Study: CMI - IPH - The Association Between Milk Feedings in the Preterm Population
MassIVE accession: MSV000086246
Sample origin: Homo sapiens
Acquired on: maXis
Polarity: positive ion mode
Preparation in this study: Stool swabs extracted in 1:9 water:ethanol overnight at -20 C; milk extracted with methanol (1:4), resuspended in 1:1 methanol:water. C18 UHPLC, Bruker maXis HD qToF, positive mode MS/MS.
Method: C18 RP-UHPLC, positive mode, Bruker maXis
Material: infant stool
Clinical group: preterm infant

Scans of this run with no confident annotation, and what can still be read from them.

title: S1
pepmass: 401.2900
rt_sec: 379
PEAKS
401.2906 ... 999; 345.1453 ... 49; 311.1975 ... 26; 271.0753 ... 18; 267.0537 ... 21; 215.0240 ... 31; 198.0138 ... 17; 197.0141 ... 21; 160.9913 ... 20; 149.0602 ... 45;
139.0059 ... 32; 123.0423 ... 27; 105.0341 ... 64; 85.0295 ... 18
Unassigned.

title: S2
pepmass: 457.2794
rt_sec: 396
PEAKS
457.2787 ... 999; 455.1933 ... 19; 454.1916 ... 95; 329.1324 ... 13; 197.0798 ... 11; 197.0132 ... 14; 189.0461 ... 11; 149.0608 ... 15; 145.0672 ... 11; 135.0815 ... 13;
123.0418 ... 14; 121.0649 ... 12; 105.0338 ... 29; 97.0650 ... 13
Best ion formula, uncertain: C22H42NaO8+. A better scan would help confirm this.

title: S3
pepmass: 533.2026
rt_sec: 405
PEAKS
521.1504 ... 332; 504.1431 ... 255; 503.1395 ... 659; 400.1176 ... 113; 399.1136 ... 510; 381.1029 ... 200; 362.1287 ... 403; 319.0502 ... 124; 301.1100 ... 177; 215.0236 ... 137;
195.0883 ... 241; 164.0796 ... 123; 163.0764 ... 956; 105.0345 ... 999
Best ion formula, uncertain: C26H26FN8O4+. The call may need more than this one scan. Estimated probability 0.54.
Possible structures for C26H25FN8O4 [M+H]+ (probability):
- C#CCN(Cc1cc2c(=O)[nH]c(C)nc2cc1C)c1ccc(C(=O)NC(CCc2nn[nH]n2)C(=O)O)c(F)c1, p=0.36
- other, p=0.64
